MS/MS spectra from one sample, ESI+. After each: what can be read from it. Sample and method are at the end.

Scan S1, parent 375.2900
- 149.0594 | 1000 (C9H9O2+),
- 203.1062 | 501 (C13H15O2+),
- 189.0906 | 477 (C12H13O2+),
- 207.1011 | 432 (C12H15O3+),
- 231.1375 | 426 (C15H19O2+),
- 357.2776 | 407 (C24H37O2+ loss of H2O),
- 203.1424 | 404 (C14H19O+),
- 193.0855 | 379 (C11H13O3+),
- 217.1217 | 305 (C14H17O2+),
- 97.1010 | 296 (C7H13+),
- 189.1272 | 260 (C13H17O+),
- 273.1841 | 254 (C18H25O2+),
- 245.1530 | 252 (C16H21O2+),
- 135.0801 | 240 (C9H11O+),
- 179.0698 | 238 (C10H11O3+),
- 111.1168 | 221 (C8H15+),
- 326.3409 | 211,
- 229.1580 | 182 (C16H21O+),
- 175.1115 | 168 (C12H15O+),
- 221.1166 | 164 (C13H17O3+),
- 259.1685 | 160 (C17H23O2+),
- 217.1580 | 152 (C15H21O+)
ID: Ion formula probably C24H39O3+. (p = 0.78). Observed at 1641 s.
Possible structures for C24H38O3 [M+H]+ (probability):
- Ginkgolic acid ii, CCCCCCC=CCCCCCCCCCc1cccc(O)c1C(=O)O, p=0.20
- other, p=0.80

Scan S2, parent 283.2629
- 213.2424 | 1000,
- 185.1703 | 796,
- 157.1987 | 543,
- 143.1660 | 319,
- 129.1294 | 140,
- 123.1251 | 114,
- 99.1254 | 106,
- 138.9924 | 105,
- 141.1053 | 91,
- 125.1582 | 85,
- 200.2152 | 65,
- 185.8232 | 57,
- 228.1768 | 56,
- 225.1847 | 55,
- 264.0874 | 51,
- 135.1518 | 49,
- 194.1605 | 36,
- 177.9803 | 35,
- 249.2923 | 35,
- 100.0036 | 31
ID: Ion formula C18H35O2+; adduct and structure open. A better scan would help confirm this. Much of the strong signal is not assigned to this ion. Observed at 1653 s.

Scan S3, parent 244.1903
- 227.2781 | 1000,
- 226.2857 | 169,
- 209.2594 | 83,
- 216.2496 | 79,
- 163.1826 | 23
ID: Ion formula probably C13H26NO3+. Much of the strong signal is not assigned to this ion. Observed at 1661 s.

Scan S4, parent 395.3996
- 395.3992 | 1000 (C25H51N2O+ (precursor)),
- 99.0917 | 910 (C5H11N2+),
- 140.1432 | 680 (C9H18N+),
- 123.1167 | 194 (C9H15+),
- 376.3764 | 172,
- 155.1540 | 125 (C9H19N2+),
- 339.2078 | 99,
- 98.0964 | 75 (C6H12N+),
- 322.3102 | 47 (C21H40NO+ loss of C4H11N),
- 109.1010 | 40 (C8H13+),
- 377.3754 | 38,
- 112.0757 | 36,
- 95.0856 | 33,
- 183.1487 | 33,
- 256.2637 | 31,
- 169.1335 | 30,
- 138.1273 | 17,
- 137.1326 | 17,
- 97.1011 | 17,
- 124.1116 | 17,
- 352.3565 | 15,
- 320.3299 | 15
ID: Ion formula probably C25H51N2O+. (p = 0.78). Observed at 1643 s.

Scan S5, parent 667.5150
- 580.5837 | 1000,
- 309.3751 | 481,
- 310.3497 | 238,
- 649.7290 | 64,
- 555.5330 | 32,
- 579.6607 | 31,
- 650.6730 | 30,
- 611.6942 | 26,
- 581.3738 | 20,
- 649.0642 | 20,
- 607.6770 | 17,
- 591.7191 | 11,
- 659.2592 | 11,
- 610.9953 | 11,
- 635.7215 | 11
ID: Reads as inorganic or metal-containing ion. A better scan would help confirm this. (p = 0.76). Observed at 1658 s.

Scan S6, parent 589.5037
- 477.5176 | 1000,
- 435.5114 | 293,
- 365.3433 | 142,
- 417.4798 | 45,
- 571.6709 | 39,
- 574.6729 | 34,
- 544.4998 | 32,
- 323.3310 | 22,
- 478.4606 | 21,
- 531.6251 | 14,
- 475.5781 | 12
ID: Reads as inorganic or metal-containing ion. (p = 0.65). Observed at 1649 s.

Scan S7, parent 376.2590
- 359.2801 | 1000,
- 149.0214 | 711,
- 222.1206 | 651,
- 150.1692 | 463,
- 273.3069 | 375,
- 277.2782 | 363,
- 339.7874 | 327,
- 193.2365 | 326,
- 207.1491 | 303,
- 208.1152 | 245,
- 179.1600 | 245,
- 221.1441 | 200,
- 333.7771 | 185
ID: Ion formula probably C21H34N3O3+. A better scan would help confirm this. Observed at 1639 s.

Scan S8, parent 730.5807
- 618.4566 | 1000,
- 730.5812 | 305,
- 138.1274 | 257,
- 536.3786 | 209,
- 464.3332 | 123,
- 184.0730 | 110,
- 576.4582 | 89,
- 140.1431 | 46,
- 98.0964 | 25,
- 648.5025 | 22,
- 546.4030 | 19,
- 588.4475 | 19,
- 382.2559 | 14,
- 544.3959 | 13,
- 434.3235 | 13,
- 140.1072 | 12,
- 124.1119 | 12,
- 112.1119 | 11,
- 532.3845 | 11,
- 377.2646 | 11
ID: Candidate ion formulas, none certain: C41H80NO9+ (95% of fragment height). If right, neutral C41H79NO9, [M+H]+. Under C41H80NO9+: fragment formulas: 618.4566 C33H64NO9+, 536.3786 C27H54NO9+, 140.1431 C9H18N+, 138.1274 C9H16N+. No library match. Observed at 1661 s.

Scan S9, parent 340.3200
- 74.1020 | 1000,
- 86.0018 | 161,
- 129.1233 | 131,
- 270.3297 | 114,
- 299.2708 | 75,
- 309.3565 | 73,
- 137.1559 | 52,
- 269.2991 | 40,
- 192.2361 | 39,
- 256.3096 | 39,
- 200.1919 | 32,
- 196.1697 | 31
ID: Ion formula probably C21H42NO2+. Much of the strong signal is not assigned to this ion. Observed at 1651 s.

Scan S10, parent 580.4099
- 496.3520 | 1000 (C30H46N3O3+ loss of C5H8O),
- 440.2902 | 359 (C26H38N3O3+),
- 412.2954 | 230 (C25H38N3O2+),
- 356.2325 | 23,
- 580.4078 | 19 (C35H54N3O4+ (precursor)),
- 395.2689 | 18,
- 478.3419 | 17,
- 562.3989 | 14,
- 384.2275 | 11
ID: Ion formula probably C35H54N3O4+. (p = 0.64). Observed at 1645 s.

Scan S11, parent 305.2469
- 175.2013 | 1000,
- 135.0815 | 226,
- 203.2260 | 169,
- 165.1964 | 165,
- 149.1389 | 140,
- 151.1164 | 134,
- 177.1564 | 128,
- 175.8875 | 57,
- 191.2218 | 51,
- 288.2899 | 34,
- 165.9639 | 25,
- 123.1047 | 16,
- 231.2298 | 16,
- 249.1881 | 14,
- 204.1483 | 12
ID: Ion formula C20H33O2+; adduct and structure open. A better scan would help confirm this. Much of the strong signal is not assigned to this ion. Observed at 1660 s.

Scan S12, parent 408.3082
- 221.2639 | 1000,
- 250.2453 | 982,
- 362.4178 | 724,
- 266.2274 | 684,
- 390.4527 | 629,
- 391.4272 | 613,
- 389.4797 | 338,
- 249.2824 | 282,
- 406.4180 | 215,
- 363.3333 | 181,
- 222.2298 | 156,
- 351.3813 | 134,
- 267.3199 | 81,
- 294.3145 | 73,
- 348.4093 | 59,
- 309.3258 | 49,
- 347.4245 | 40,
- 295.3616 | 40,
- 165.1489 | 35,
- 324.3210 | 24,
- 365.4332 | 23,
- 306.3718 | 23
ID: Ion formula probably C24H42NO4+. A better scan would help confirm this. Much of the strong signal is not assigned to this ion. Observed at 1655 s.

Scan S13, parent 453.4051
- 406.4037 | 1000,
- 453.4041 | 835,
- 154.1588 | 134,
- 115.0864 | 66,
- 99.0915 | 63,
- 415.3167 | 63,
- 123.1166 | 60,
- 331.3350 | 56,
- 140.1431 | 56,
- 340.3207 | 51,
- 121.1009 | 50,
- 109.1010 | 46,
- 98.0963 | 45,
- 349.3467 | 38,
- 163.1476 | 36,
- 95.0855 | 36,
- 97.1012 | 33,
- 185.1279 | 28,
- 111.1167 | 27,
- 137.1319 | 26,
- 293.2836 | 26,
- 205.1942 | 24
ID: Low-mass fragments fit 154.1588 C10H20N+, 140.1431 C9H18N+, 123.1166 C9H15+, 121.1009 C9H13+, 115.0864 C5H11N2O+, 99.0915 C5H11N2+. Candidate ion formulas, none certain: C27H53N2O3+ (95% of fragment height). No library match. Observed at 1639 s.

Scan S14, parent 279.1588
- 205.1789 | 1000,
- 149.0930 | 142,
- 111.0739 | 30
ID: Ion formula C16H23O4+; adduct and structure open. A better scan would help confirm this. Much of the strong signal is not assigned to this ion. Observed at 1654 s.

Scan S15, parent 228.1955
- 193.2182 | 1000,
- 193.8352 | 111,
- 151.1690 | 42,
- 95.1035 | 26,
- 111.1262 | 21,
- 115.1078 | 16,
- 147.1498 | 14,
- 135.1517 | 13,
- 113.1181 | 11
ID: Ion formula probably C13H26NO2+. Much of the strong signal is not assigned to this ion. Observed at 1648 s.

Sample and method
Source: Homo sapiens
Acquired on: LTQ Orbitrap Velos
Preparation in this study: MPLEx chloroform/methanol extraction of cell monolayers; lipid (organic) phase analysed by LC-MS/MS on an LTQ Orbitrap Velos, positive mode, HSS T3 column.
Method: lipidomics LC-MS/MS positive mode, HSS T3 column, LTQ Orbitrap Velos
Treatment: mock infection
Time: 12 h
Material: primary human airway epithelial cells
Data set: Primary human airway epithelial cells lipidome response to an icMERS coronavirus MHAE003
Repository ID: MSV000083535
